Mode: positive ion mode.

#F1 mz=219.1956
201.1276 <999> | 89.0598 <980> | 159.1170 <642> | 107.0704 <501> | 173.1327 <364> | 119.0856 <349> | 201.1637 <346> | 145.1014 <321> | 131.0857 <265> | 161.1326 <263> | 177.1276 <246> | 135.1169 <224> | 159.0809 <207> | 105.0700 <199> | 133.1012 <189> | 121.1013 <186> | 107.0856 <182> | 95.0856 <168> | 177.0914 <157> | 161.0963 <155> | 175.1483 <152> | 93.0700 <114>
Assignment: Ion C12H27O3+, likely [M+H]+ of C12H26O3; structure open. Elutes at 579 s.

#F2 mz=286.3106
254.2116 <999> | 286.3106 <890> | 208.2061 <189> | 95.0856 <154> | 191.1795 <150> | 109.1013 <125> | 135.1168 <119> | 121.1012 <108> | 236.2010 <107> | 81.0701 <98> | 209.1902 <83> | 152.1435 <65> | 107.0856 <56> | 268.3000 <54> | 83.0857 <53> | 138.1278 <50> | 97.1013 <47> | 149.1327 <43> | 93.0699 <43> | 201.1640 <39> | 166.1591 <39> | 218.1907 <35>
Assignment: Ion formula probably C18H40NO+. Much of the strong signal is not assigned to this ion. Elutes at 600 s.

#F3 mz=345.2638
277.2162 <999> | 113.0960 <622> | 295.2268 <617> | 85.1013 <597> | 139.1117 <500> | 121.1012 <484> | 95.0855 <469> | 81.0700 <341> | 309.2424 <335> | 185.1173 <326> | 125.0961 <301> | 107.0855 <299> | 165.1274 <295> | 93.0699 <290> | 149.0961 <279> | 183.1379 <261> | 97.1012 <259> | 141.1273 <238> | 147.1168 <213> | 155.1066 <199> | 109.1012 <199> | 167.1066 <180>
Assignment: Tentatively the lipid FA 18:1;O3 methyl ester (C19H36O5, [M+H]+). Elutes at 582 s.
Annotated peaks: 81.0700 C6H9+; 85.1013 C6H13+; 93.0699 C7H9+; 95.0855 C7H11+; 97.1012 C7H13+; 107.0855 C8H11+; 109.1012 C8H13+; 113.0960 C7H13O+; 121.1012 C9H13+; 125.0961 C8H13O+; 139.1117 C9H15O+; 141.1273 C9H17O+; 147.1168 C11H15+; 149.0961 C10H13O+; 155.1066 C9H15O2+; 165.1274 C11H17O+; 167.1066 C10H15O2+; 183.1379 C11H19O2+; 185.1173 C10H17O3+; 277.2162 C18H29O2+ (loss of CH8O3); 295.2268 C18H31O3+ (loss of CH6O2); 309.2424 C19H33O3+ (loss of 2 H2O)

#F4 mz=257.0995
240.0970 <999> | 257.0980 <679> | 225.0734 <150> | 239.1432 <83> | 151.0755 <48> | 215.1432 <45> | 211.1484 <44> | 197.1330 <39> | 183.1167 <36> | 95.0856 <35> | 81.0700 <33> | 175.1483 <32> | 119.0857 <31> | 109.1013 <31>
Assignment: Mass differences fit CH4O to 225.0734. Ranked ion formulas (unconfirmed): C16H17OS+, score 0.48. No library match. Elutes at 584 s.

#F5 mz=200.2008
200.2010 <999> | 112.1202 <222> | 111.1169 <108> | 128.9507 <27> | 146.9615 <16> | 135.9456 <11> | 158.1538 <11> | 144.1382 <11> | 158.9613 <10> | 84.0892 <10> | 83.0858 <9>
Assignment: Ion formula probably C12H26NO+. Elutes at 588 s.

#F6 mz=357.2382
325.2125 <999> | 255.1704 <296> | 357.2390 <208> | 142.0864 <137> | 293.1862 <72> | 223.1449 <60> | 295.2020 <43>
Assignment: Ion C18H33N2O5+, likely [M+H]+ of C18H32N2O5; structure open. Elutes at 593 s.
Annotated peaks: 142.0864 C7H12NO2+; 223.1449 C12H19N2O2+; 255.1704 C13H23N2O3+; 293.1862 C16H25N2O3+ (loss of C2H8O2); 295.2020 C16H27N2O3+ (loss of C2H6O2); 325.2125 C17H29N2O4+ (loss of CH4O); 357.2390 precursor

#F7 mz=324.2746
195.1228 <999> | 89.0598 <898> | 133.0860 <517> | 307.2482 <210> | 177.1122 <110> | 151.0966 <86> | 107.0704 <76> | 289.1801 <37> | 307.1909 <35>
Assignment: Likely CCCCCCCCOCCOCCOCCOCCO (C16H34O5, [M+NH4]+). Class: Organooxygen compounds. Elutes at 580 s.
Possible structures for C16H34O5 [M+NH4]+ (probability): CCCCCCCCOCCOCCOCCOCCO 0.72; something else 0.28
Annotated peaks: 89.0598 C4H9O2+ (piece *CCOCCO); 107.0704 C4H11O3+ (piece *OCCOCCO); 133.0860 C6H13O3+ (piece *CCOCCOCCO); 151.0966 C6H15O4+ (piece *OCCOCCOCCO); 177.1122 C8H17O4+ (piece *CCOCCOCCOCCO); 195.1228 C8H19O5+ (piece *OCCOCCOCCOCCO); 307.2482 C16H35O5+ (loss of NH3)

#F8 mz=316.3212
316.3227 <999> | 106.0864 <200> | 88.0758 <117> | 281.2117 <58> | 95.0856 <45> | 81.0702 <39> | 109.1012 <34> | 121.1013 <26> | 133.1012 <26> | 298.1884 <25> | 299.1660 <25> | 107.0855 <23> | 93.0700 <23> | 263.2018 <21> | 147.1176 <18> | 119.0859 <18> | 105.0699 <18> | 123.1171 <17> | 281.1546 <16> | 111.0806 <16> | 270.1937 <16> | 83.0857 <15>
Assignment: Ion formula probably C19H42NO2+. This scan alone may not settle the call. Elutes at 583 s.
Possible structures (probability): 2-[2-hydroxyethyl(pentadecyl)amino]ethanol, CCCCCCCCCCCCCCCN(CCO)CCO as [M+H]+ 0.09; FA 19:0, CCCCCCCCCCCCCCCCCCC(=O)O as [M+NH4]+ 0.07; something else 0.84
Annotated peaks: 81.0702 C6H9+; 83.0857 C6H11+; 88.0758 C4H10NO+; 93.0700 C7H9+; 95.0856 C7H11+; 106.0864 C4H12NO2+; 107.0855 C8H11+; 109.1012 C8H13+; 111.0806 C7H11O+; 121.1013 C9H13+; 123.1171 C9H15+; 316.3227 precursor

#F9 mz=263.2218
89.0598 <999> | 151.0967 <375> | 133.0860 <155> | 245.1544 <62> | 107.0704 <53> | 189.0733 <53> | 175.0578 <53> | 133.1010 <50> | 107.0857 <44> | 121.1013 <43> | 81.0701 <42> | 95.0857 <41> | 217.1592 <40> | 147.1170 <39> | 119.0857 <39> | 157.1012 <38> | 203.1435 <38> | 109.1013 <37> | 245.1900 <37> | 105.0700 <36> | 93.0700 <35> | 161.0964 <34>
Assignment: [M+H]+ of C14H30O4; a weak lead is 2-[2-(2-octoxyethoxy)ethoxy]ethanol, CCCCCCCCOCCOCCOCCO or something close to it. Class: Organooxygen compounds. Elutes at 579 s.
Possible structures for C14H30O4 [M+H]+ (probability): 2-[2-(2-octoxyethoxy)ethoxy]ethanol, CCCCCCCCOCCOCCOCCO 0.14; something else 0.86
Annotated peaks: 81.0701 C6H9+; 95.0857 C7H11+; 107.0704 C4H11O3+; 107.0857 C8H11+; 121.1013 C9H13+; 133.1010 C10H13+; 151.0967 C6H15O4+

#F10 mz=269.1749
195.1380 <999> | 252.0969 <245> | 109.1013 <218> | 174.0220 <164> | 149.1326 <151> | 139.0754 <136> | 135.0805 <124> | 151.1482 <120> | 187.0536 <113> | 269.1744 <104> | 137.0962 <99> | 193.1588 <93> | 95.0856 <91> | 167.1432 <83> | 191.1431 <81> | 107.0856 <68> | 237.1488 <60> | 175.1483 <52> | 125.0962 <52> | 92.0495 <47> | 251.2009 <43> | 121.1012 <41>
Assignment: Ion C15H25O4+, likely [M+H]+ of C15H24O4; structure open. Elutes at 594 s.
Annotated peaks: 95.0856 C7H11+; 107.0856 C8H11+; 109.1013 C8H13+; 121.1012 C9H13+; 125.0962 C8H13O+; 135.0805 C9H11O+; 137.0962 C9H13O+; 139.0754 C8H11O2+; 149.1326 C11H17+; 151.1482 C11H19+; 167.1432 C11H19O+; 175.1483 C13H19+ (loss of C2H6O4); 191.1431 C13H19O+ (loss of C2H6O3); 193.1588 C13H21O+ (loss of C2H4O3); 195.1380 C12H19O2+ (loss of C3H6O2); 237.1488 C14H21O3+ (loss of CH4O); 269.1744 precursor

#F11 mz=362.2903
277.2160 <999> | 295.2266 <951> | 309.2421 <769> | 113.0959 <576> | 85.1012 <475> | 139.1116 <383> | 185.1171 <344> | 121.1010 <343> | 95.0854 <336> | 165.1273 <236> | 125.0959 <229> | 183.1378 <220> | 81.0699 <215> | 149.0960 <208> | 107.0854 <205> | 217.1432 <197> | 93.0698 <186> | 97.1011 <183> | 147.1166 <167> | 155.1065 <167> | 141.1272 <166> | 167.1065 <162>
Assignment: Tentatively the lipid FA 18:1;O3 methyl ester (C19H36O5, [M+NH4]+). Elutes at 582 s.
Annotated peaks: 81.0699 C6H9+; 85.1012 C6H13+; 93.0698 C7H9+; 95.0854 C7H11+; 97.1011 C7H13+; 107.0854 C8H11+; 113.0959 C7H13O+; 121.1010 C9H13+; 125.0959 C8H13O+; 139.1116 C9H15O+; 141.1272 C9H17O+; 147.1166 C11H15+; 149.0960 C10H13O+; 155.1065 C9H15O2+; 165.1273 C11H17O+; 167.1065 C10H15O2+; 183.1378 C11H19O2+; 185.1171 C10H17O3+; 217.1432 C11H21O4+; 277.2160 C18H29O2+ (loss of CH11NO3); 295.2266 C18H31O3+ (loss of CH9NO2); 309.2421 C19H33O3+ (loss of 2 H2O + NH3)

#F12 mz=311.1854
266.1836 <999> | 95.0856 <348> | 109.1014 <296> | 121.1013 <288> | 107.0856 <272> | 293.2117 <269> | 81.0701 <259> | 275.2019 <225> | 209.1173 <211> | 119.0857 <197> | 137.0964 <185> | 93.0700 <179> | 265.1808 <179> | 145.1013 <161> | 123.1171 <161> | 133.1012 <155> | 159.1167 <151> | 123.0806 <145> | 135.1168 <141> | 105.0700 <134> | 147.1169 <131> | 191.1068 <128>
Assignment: Ion C17H27O5+, likely [M+H]+ of C17H26O5; structure open. Elutes at 592 s.
Annotated peaks: 81.0701 C6H9+; 93.0700 C7H9+; 95.0856 C7H11+; 105.0700 C8H9+; 107.0856 C8H11+; 109.1014 C8H13+; 119.0857 C9H11+; 121.1013 C9H13+; 123.0806 C8H11O+; 123.1171 C9H15+; 133.1012 C10H13+; 135.1168 C10H15+; 137.0964 C9H13O+; 145.1013 C11H13+; 147.1169 C11H15+; 159.1167 C12H15+; 191.1068 C12H15O2+; 209.1173 C12H17O3+; 265.1808 C16H25O3+ (loss of CH2O2)

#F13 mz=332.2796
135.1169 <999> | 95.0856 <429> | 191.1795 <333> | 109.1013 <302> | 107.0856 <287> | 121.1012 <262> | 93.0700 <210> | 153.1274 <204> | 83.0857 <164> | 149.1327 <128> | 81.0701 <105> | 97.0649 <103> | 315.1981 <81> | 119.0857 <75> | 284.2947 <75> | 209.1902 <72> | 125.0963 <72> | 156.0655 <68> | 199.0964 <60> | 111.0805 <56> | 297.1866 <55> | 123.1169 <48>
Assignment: Ion C18H38NO4+, likely [M+NH4]+ of C18H34O4; structure open. Elutes at 589 s.
Possible structures for C18H34O4 [M+NH4]+ (probability): CC(C)CC(C)(C#CC(C)(CC(C)C)OCCO)OCCO 0.29; something else 0.71
Annotated peaks: 81.0701 C6H9+; 83.0857 C6H11+; 93.0700 C7H9+; 95.0856 C7H11+; 97.0649 C6H9O+; 107.0856 C8H11+; 109.1013 C8H13+; 111.0805 C7H11O+; 119.0857 C9H11+; 121.1012 C9H13+; 123.1169 C9H15+; 125.0963 C8H13O+; 135.1169 C10H15+; 149.1327 C11H17+; 153.1274 C10H17O+

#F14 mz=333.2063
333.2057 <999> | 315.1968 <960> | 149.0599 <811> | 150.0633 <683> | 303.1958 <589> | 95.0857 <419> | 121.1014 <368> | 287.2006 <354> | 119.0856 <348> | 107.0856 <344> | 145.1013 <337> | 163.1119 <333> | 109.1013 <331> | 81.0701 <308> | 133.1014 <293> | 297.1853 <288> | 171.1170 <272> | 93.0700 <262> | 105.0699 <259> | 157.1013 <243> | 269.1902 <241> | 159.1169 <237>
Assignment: Ion C20H29O4+, likely [M+H]+ of C20H28O4; structure open. Elutes at 599 s.
Annotated peaks: 81.0701 C6H9+; 93.0700 C7H9+; 95.0857 C7H11+; 105.0699 C8H9+; 107.0856 C8H11+; 109.1013 C8H13+; 119.0856 C9H11+; 121.1014 C9H13+; 133.1014 C10H13+; 145.1013 C11H13+; 149.0599 C9H9O2+; 157.1013 C12H13+; 159.1169 C12H15+; 163.1119 C11H15O+; 171.1170 C13H15+; 269.1902 C19H25O+ (loss of CH2O2 + H2O); 287.2006 C19H27O2+ (loss of CH2O2); 297.1853 C20H25O2+ (loss of 2 H2O); 303.1958 C19H27O3+ (loss of CH2O); 333.2057 precursor

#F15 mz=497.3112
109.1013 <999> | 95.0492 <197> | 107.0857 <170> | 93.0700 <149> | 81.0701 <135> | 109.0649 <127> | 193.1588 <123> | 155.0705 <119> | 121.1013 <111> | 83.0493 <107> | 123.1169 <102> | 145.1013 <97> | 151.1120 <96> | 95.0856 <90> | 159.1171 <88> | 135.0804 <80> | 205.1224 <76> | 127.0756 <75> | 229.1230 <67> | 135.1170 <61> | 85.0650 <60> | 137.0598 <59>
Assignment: Ion C27H45O8+, likely [M+H]+ of C27H44O8; structure open. Elutes at 586 s.
Annotated peaks: 81.0701 C6H9+; 83.0493 C5H7O+; 85.0650 C5H9O+; 93.0700 C7H9+; 95.0492 C6H7O+; 95.0856 C7H11+; 107.0857 C8H11+; 109.0649 C7H9O+; 109.1013 C8H13+; 121.1013 C9H13+; 123.1169 C9H15+; 127.0756 C7H11O2+; 135.0804 C9H11O+; 135.1170 C10H15+; 137.0598 C8H9O2+; 145.1013 C11H13+; 151.1120 C10H15O+; 155.0705 C8H11O3+; 159.1171 C12H15+; 193.1588 C13H21O+; 205.1224 C13H17O2+; 229.1230 C15H17O2+

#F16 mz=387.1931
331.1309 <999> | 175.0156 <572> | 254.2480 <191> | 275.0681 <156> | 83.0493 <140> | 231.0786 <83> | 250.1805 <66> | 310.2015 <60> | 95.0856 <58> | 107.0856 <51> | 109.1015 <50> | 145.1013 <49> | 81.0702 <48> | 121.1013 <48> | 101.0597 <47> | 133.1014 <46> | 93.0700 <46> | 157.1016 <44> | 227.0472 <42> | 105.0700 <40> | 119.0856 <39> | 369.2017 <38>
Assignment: Ion C21H27N2O5+, likely [M+H]+ of C21H26N2O5; structure open. Elutes at 581 s.

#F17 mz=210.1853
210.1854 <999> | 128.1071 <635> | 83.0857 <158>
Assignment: Ion C13H24NO+, likely [M+H]+ of C13H23NO; structure open. Elutes at 592 s.
Possible structures for C13H23NO [M+H]+ (probability): N,N-dicyclohexylformamide, O=CN(C1CCCCC1)C1CCCCC1 0.40; N-cyclohexylcyclohexanecarboxamide, O=C(NC1CCCCC1)C1CCCCC1 0.07; something else 0.53
Annotated peaks: 83.0857 C6H11+; 128.1071 C7H14NO+ (loss of C6H10); 210.1854 precursor

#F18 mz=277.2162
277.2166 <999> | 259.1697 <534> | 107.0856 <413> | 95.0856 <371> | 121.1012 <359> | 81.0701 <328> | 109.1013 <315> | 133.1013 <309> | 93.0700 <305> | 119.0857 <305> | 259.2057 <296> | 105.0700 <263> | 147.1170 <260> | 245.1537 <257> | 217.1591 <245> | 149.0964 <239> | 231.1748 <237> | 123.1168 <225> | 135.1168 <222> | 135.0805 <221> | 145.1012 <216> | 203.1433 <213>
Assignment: Composition C18H29O2+; not identified further. Class: Prenol lipids. Elutes at 583 s.
Annotated peaks: 81.0701 C6H9+; 93.0700 C7H9+; 95.0856 C7H11+; 105.0700 C8H9+; 107.0856 C8H11+; 109.1013 C8H13+; 119.0857 C9H11+; 121.1012 C9H13+; 123.1168 C9H15+; 133.1013 C10H13+; 135.0805 C9H11O+; 135.1168 C10H15+; 145.1012 C11H13+; 147.1170 C11H15+; 149.0964 C10H13O+; 203.1433 C14H19O+ (loss of C4H10O); 217.1591 C15H21O+ (loss of C3H8O); 231.1748 C16H23O+ (loss of C2H6O); 259.2057 C18H27O+ (loss of H2O); 277.2166 precursor

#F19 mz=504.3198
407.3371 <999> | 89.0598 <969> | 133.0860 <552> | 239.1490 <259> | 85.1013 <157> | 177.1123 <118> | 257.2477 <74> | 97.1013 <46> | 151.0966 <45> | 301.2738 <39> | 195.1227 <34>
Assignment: [M+NH4]+ of C22H46O9S; probably C12-alkyl-5-ethoxy-sulfate, CCCCCCCCCCCCOCCOCCOCCOCCOCCOS(=O)(=O)O or a near isomer. Class: Organic sulfuric acids and derivatives. Elutes at 597 s.
Possible structures for C22H46O9S [M+NH4]+ (probability): C12-alkyl-5-ethoxy-sulfate, CCCCCCCCCCCCOCCOCCOCCOCCOCCOS(=O)(=O)O 0.74; something else 0.26
Annotated peaks: 85.1013 C6H13+; 89.0598 C4H9O2+; 97.1013 C7H13+; 133.0860 C6H13O3+; 151.0966 C6H15O4+; 177.1123 C8H17O4+; 239.1490 C10H23O6+; 257.2477 C16H33O2+; 407.3371 C22H47O6+ (loss of H3NO3S)

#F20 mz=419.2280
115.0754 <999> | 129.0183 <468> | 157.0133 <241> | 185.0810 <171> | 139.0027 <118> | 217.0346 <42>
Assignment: [M+H]+ of C20H34O9; a weak lead is CCCCOC(=O)COC(=O)CC(O)(CC(=O)OCCCC)C(=O)OCCCC or something close to it. Class: Carboxylic acids and derivatives. Elutes at 603 s.
Annotated peaks: 115.0754 C6H11O2+; 129.0183 C5H5O4+; 157.0133 C6H5O5+; 185.0810 C9H13O4+; 217.0346 C8H9O7+

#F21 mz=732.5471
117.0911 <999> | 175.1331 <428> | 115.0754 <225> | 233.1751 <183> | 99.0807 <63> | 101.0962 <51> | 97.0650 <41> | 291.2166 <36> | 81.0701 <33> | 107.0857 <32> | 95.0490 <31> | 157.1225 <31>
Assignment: Tentatively PPG (12), CC(O)COC(C)COC(C)COC(C)COC(C)COC(C)COC(C)COC(C)COC(C)COC(C)COC(C)COC(C)CO (C36H74O13, [M+NH4]+). Class: Organooxygen compounds. Elutes at 598 s.
Possible structures for C36H74O13 [M+NH4]+ (probability): PPG (12), CC(O)COC(C)COC(C)COC(C)COC(C)COC(C)COC(C)COC(C)COC(C)COC(C)COC(C)COC(C)CO 0.67; OCCCOCCCOCCCOCCCOCCCOCCCOCCCOCCCOCCCOCCCOCCCOCCCO 0.05; something else 0.28
Annotated peaks: 97.0650 C6H9O+; 99.0807 C6H11O+; 101.0962 C6H13O+; 115.0754 C6H11O2+; 117.0911 C6H13O2+; 175.1331 C9H19O3+; 233.1751 C12H25O4+

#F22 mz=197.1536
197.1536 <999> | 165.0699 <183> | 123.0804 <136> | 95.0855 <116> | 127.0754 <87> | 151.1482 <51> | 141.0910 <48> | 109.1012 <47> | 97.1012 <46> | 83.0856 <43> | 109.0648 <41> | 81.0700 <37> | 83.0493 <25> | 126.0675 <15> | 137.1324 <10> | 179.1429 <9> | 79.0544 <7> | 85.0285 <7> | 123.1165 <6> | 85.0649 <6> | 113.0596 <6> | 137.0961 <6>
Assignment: Ion C12H21O2+, likely [M+H]+ of C12H20O2; structure open. Elutes at 583 s.
Possible structures for C12H20O2 [M+H]+ (probability): 3,4,5-Trimethyl-5-pentyl-5H-furan-2-one, CCCCCC1(C)OC(=O)C(C)=C1C 0.09; 2-hexyl-2,5-dimethylfuran-3-one, CCCCCCC1(C)OC(C)=CC1=O 0.04; 4-hexyl-5,5-dimethylfuran-2-one, CCCCCCC1=CC(=O)OC1(C)C 0.03; something else 0.84
Annotated peaks: 81.0700 C6H9+; 83.0493 C5H7O+; 83.0856 C6H11+; 95.0855 C7H11+; 97.1012 C7H13+; 109.0648 C7H9O+ (loss of C5H12O); 109.1012 C8H13+ (loss of C4H8O2); 123.0804 C8H11O+ (loss of C4H10O); 127.0754 C7H11O2+ (loss of C5H10); 137.1324 C10H17+ (loss of C2H4O2); 141.0910 C8H13O2+ (loss of C4H8); 151.1482 C11H19+ (loss of CH2O2); 179.1429 C12H19O+ (loss of H2O); 197.1536 precursor

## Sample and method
Source given for the study: environmental samples
Mass spectrometer: Q Exactive
Study design: Coral reef dissolved organic matter (DOM) from Mo'orea was extracted from seawater and profiled by untargeted LC-MS/MS.
Sample metadata: material: seawater DOM (PPL extract); method: Q Exactive LC-MS/MS, PPL extract; setting: coral reef, Mo'orea
Dataset: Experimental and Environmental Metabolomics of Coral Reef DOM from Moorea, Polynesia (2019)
